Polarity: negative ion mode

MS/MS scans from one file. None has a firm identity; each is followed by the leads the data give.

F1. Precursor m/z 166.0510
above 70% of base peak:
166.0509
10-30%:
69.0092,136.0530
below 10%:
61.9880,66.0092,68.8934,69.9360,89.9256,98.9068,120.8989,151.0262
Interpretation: Likely formula C8H9NO3 ([M-H]-, ion C8H8NO3-).

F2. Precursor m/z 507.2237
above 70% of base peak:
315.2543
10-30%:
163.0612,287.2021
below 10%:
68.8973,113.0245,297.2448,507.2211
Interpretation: Ion formula probably C26H35O10-. Some main peaks are unassigned, so the spectrum may be mixed.

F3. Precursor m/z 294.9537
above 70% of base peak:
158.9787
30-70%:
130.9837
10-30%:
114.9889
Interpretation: Likely inorganic or metal-containing ion. (p = 0.80)

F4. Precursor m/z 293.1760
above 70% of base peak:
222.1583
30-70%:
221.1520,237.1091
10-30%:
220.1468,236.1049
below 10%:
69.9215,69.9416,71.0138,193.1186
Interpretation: Likely formula C17H26O4 ([M-H]-, ion C17H25O4-). Some main peaks are unassigned, so the spectrum may be mixed.

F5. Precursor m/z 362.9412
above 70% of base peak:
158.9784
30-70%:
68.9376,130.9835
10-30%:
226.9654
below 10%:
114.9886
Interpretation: Likely inorganic or metal-containing ion. (p = 0.80)

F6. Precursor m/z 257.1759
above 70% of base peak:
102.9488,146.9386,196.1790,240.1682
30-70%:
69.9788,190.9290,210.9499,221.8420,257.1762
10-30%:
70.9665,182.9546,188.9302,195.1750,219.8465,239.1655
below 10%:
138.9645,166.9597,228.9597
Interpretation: Likely formula C14H26O4 ([M-H]-, ion C14H25O4-). Some main peaks are unassigned, so the spectrum may be mixed.

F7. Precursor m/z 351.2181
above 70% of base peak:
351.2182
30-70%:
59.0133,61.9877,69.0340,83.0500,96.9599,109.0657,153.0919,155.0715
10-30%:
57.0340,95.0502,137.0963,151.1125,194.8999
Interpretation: Ion formula probably C20H31O5-. (p = 0.87).
Peak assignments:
- 57.0340 = C3H5O-
- 59.0133 = C2H3O2-
- 69.0340 = C4H5O-
- 83.0500 = C5H7O-
- 95.0502 = C6H7O-
- 109.0657 = C7H9O-
- 137.0963 = C9H13O-
- 151.1125 = C10H15O-
- 153.0919 = C9H13O2-
- 155.0715 = C8H11O3-
- 351.2182 = precursor

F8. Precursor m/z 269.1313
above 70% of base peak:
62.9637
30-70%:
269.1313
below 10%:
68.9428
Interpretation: Likely formula C14H23O3P ([M-H]-, ion C14H22O3P-). (p = 0.88)

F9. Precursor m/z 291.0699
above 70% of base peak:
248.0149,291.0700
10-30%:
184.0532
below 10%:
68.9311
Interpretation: Likely 4-((4-Isopropoxyphenyl)sulfonyl)phenol, CC(C)Oc1ccc(S(=O)(=O)c2ccc(O)cc2)cc1 or a close isomer (C15H16O4S, [M-H]-). Class: Benzene and substituted derivatives. (p = 0.72).
Candidates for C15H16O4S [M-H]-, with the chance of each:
- 4-((4-Isopropoxyphenyl)sulfonyl)phenol, CC(C)Oc1ccc(S(=O)(=O)c2ccc(O)cc2)cc1, p=37%
- something else, p=63%
Peak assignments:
- 184.0532 = C12H8O2-•
- 248.0149 = C12H8O4S-•
- 291.0700 = precursor

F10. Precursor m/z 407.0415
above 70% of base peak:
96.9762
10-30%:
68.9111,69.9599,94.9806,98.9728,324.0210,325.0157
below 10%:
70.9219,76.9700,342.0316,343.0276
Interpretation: Ranked ion formulas (unconfirmed): C20H9F2N4O2S- (41% of fragment height). The first would be C20H10F2N4O2S as [M-H]-.

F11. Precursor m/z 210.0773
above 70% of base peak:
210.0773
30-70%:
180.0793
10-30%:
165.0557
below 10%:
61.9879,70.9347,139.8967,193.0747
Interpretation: Likely formula C10H13NO4 ([M-H]-, ion C10H12NO4-).

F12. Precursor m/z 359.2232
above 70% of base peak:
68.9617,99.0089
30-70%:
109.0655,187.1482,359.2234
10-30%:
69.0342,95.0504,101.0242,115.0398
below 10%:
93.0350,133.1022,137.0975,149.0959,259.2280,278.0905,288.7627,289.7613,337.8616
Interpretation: Ion formula probably C22H31O4-. (p = 0.81).
Peak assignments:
- 69.0342 = C4H5O-
- 93.0350 = C6H5O-
- 95.0504 = C6H7O-
- 99.0089 = C4H3O3-
- 101.0242 = C4H5O3-
- 109.0655 = C7H9O-
- 115.0398 = C5H7O3-
- 133.1022 = C10H13-
- 137.0975 = C9H13O-
- 187.1482 = C14H19-
- 359.2234 = precursor

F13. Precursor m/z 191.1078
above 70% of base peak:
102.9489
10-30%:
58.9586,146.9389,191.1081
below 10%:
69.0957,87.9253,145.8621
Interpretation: Ion formula probably C12H15O2-. Some main peaks are unassigned, so the spectrum may be mixed.

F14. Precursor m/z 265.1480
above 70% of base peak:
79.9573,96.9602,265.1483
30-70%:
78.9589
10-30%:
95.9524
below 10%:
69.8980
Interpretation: Likely Dodecyl sulfate, CCCCCCCCCCCCOS(=O)(=O)O or a close isomer (C12H26O4S, [M-H]-). (p = 0.88).
Candidates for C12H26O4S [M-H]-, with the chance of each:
- Dodecyl sulfate, CCCCCCCCCCCCOS(=O)(=O)O, p=88%
- something else, p=12%
Peak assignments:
- 96.9602 = HO4S-
- 265.1483 = precursor

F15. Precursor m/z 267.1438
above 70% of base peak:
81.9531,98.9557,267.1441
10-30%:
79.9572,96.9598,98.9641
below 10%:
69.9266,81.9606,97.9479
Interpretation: Likely inorganic or metal-containing ion. (p = 0.80)
